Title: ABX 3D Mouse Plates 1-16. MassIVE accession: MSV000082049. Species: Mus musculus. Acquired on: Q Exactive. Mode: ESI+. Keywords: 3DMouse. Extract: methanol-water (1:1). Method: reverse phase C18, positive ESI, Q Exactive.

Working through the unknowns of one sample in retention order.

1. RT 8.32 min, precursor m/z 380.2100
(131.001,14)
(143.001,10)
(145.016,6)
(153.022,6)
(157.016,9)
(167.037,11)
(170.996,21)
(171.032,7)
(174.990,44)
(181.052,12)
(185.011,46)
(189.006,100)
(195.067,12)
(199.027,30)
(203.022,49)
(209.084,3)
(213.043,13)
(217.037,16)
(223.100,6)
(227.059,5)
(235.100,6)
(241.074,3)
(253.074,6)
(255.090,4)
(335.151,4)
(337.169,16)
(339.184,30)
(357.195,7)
Reads as metal adduct ion. Confidence 0.87.

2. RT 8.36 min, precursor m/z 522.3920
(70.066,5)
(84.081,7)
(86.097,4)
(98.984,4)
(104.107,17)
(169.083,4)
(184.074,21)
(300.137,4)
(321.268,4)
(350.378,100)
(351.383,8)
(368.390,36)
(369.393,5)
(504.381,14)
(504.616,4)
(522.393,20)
A weak lead: LPE O-22:1, C27H56NO6P, [M+H]+. Confidence 0.86.
Peak formulas, by exact mass: 522.393 C27H57NO6P+ (precursor) | 504.381 C27H55NO5P+ (loss of H2O) | 368.390 C24H50NO+ | 350.378 C24H48N+ | 184.074 C5H15NO4P+ | 104.107 C5H14NO+ | 98.984 H4O4P+ | 84.081 C5H10N+ | 70.066 C4H8N+

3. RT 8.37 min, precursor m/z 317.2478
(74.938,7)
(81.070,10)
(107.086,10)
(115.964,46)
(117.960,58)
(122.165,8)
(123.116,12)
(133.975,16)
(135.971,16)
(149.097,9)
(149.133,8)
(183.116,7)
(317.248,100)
Ion formula C21H33O2+; adduct and structure open. This scan alone may not settle the call. Much of the strong signal is not assigned to this ion.

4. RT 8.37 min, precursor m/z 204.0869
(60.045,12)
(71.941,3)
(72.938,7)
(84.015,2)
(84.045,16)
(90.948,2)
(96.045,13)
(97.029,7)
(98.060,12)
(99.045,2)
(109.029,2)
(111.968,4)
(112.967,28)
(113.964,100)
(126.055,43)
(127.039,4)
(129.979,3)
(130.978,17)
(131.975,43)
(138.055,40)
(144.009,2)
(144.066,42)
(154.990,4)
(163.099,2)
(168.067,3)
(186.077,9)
Tentatively N-acetylglucosamine, CC(=O)NC1C(O)OC(CO)C(O)C1O (C8H15NO6, [M+H-H2O]+). Much of the strong signal is not assigned to this ion.

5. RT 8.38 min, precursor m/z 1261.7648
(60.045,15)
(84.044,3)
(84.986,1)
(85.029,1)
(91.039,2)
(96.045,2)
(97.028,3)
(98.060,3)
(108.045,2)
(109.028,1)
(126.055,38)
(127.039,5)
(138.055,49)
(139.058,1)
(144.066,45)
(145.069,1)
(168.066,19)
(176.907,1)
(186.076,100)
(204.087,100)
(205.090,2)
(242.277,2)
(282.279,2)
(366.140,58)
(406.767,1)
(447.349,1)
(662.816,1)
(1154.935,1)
Best ion formula, uncertain: C60H113N2O25+. Another ion of the same compound would help confirm this. Confidence 0.55.
Peak formulas, by exact mass: 366.140 C14H24NO10+ | 204.087 C8H14NO5+ | 186.076 C8H12NO4+ | 168.066 C8H10NO3+ | 144.066 C6H10NO3+ | 138.055 C7H8NO2+ | 127.039 C6H7O3+ | 126.055 C6H8NO2+ | 60.045 C2H6NO+

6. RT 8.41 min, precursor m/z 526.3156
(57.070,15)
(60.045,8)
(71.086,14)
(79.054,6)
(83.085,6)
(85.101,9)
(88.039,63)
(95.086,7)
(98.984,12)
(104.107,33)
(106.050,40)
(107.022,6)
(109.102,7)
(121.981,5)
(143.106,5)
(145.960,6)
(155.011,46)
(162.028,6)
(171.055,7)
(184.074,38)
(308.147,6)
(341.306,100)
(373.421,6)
A weak lead: LPS 18:0, C24H48NO9P, [M+H]+. Confidence 0.90.
Peak formulas, by exact mass: 341.306 C21H41O3+ | 184.074 C5H15NO4P+ | 155.011 C3H8O5P+ | 143.106 C8H15O2+ | 109.102 C8H13+ | 106.050 C3H8NO3+ | 104.107 C5H14NO+ | 98.984 H4O4P+ | 95.086 C7H11+ | 88.039 C3H6NO2+ | 85.101 C6H13+ | 83.085 C6H11+ | 79.054 C6H7+ | 71.086 C5H11+ | 60.045 C2H6NO+ | 57.070 C4H9+

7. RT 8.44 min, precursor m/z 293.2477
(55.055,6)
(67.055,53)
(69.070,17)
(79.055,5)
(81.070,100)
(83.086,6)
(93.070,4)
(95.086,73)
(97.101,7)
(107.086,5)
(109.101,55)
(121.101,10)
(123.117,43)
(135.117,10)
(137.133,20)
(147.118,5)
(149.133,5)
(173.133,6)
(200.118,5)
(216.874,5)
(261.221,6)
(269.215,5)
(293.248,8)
A weak lead: FA 18:3 methyl ester, C19H32O2, [M+H]+. Confidence 0.54.
Peak formulas, by exact mass: 293.248 C19H33O2+ (precursor) | 261.221 C18H29O+ (loss of CH4O) | 149.133 C11H17+ | 147.118 C11H15+ | 137.133 C10H17+ | 135.117 C10H15+ | 123.117 C9H15+ | 121.101 C9H13+ | 109.101 C8H13+ | 107.086 C8H11+ | 97.101 C7H13+ | 95.086 C7H11+ | 83.086 C6H11+ | 81.070 C6H9+ | 79.055 C6H7+ | 69.070 C5H9+ | 67.055 C5H7+ | 55.055 C4H7+

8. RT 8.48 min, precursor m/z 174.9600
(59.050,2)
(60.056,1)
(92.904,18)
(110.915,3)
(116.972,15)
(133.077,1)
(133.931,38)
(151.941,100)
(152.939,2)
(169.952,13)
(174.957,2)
Reads as inorganic or metal-containing ion. Confidence 0.80.

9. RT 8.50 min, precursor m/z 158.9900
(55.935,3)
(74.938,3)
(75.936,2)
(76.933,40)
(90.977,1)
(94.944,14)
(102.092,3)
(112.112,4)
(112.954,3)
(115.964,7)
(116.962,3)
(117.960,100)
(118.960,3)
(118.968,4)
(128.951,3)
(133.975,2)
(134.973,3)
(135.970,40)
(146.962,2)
Reads as inorganic or metal-containing ion. Confidence 0.80.

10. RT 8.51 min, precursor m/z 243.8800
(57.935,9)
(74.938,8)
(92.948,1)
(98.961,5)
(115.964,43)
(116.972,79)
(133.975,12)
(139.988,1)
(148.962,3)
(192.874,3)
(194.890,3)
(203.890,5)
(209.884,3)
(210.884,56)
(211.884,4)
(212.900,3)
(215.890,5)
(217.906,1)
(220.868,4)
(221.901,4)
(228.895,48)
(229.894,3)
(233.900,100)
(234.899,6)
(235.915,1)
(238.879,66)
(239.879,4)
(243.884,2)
Reads as inorganic or metal-containing ion. Confidence 0.80.

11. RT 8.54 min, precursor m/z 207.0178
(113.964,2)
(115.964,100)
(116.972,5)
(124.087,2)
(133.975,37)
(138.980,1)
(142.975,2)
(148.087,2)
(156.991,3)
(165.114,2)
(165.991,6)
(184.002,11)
Reads as inorganic or metal-containing ion. This scan alone may not settle the call. Confidence 0.78.

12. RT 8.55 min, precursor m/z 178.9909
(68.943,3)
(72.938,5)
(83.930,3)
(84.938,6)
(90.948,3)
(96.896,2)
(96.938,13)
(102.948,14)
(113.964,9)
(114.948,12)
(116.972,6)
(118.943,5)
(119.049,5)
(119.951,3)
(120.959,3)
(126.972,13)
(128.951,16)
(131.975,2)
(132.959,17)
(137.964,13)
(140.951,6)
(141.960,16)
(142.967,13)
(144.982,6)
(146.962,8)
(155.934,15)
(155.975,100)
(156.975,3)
Reads as inorganic or metal-containing ion. Confidence 0.80.

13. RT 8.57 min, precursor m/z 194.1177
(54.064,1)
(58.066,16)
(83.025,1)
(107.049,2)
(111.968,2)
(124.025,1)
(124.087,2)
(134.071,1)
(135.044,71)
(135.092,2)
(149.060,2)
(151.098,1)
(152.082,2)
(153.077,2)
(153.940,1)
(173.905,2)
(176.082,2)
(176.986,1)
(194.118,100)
Likely formula C11H15NO2 ([M+H]+, ion C11H16NO2+). This scan alone may not settle the call. Confidence 0.86.
Candidates for C11H15NO2 [M+H]+, with the chance of each: 1,3-Benzodioxolylbutanamine, CCC(N)Cc1ccc2c(c1)OCO2 (11%) | 3-[[ethyl(methyl)amino]methyl]benzoic acid, CCN(C)Cc1cccc(C(=O)O)c1 (4%) | not listed (85%)
Peak formulas, by exact mass: 194.118 C11H16NO2+ (precursor) | 135.044 C8H7O2+ (loss of C3H9N) | 58.066 C3H8N+

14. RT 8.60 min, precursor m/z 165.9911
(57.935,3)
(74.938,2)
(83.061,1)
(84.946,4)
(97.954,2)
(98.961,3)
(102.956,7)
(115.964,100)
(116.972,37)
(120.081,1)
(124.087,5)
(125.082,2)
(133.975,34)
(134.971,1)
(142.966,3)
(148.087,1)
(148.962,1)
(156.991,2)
Reads as inorganic or metal-containing ion. Confidence 0.80.

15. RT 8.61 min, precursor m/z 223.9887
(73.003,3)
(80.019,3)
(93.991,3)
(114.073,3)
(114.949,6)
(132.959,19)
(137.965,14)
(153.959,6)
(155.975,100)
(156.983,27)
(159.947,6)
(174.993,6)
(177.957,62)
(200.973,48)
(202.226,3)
Reads as inorganic or metal-containing ion. Confidence 0.80.

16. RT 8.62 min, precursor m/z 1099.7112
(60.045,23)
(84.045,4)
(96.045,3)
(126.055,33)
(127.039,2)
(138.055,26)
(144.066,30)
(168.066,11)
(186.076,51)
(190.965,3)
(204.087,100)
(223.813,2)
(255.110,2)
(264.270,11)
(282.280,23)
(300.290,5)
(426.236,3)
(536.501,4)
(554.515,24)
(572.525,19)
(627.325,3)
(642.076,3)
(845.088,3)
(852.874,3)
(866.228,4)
Likely formula C54H102N2O20 ([M+H]+, ion C54H103N2O20+). Confidence 0.80.
Peak formulas, by exact mass: 300.290 C18H38NO2+ | 282.280 C18H36NO+ | 264.270 C18H34N+ | 204.087 C8H14NO5+ | 186.076 C8H12NO4+ | 168.066 C8H10NO3+ | 144.066 C6H10NO3+ | 138.055 C7H8NO2+ | 126.055 C6H8NO2+ | 60.045 C2H6NO+

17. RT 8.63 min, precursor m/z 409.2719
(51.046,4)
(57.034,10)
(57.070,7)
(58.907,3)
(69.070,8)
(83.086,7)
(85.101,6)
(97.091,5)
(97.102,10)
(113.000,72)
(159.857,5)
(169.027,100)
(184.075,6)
Likely formula C20H41O6P ([M+H]+, ion C20H42O6P+). Confidence 0.88.
Candidates for C20H41O6P [M+H]+, with the chance of each: CCCCCCCCCCCCCCCC1OCC(COP(=O)(O)OC)O1 (in silico) (19%) | not listed (81%)
Peak formulas, by exact mass: 169.027 C4H10O5P+ | 113.000 CH6O4P+ | 97.102 C7H13+ | 85.101 C6H13+ | 83.086 C6H11+ | 69.070 C5H9+ | 57.070 C4H9+ | 57.034 C3H5O+

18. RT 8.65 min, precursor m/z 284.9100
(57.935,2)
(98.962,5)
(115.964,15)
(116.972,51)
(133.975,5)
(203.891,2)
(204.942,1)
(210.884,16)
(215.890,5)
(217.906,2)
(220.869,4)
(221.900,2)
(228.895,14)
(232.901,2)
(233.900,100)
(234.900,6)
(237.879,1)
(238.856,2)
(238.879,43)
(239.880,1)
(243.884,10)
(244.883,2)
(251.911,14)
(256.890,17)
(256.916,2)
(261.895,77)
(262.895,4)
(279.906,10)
Reads as inorganic or metal-containing ion. Confidence 0.80.

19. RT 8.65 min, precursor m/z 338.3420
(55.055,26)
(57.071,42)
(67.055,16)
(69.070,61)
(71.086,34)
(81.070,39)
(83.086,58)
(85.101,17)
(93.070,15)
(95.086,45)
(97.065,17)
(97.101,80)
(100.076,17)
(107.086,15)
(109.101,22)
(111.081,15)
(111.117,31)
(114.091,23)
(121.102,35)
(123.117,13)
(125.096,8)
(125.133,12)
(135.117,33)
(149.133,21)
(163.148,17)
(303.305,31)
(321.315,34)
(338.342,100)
Likely formula C22H43NO ([M+H]+, ion C22H44NO+). Confidence 0.94.
Peak formulas, by exact mass: 338.342 C22H44NO+ (precursor) | 321.315 C22H41O+ (loss of NH3) | 303.305 C22H39+ (loss of H2O + NH3) | 163.148 C12H19+ | 149.133 C11H17+ | 135.117 C10H15+ | 125.133 C9H17+ | 125.096 C8H13O+ | 123.117 C9H15+ | 121.102 C9H13+ | 114.091 C6H12NO+ | 111.117 C8H15+ | 111.081 C7H11O+ | 109.101 C8H13+ | 107.086 C8H11+ | 100.076 C5H10NO+ | 97.101 C7H13+ | 97.065 C6H9O+ | 95.086 C7H11+ | 93.070 C7H9+ | 85.101 C6H13+ | 83.086 C6H11+ | 81.070 C6H9+ | 71.086 C5H11+ | 69.070 C5H9+ | 67.055 C5H7+ | 57.071 C4H9+ | 55.055 C4H7+
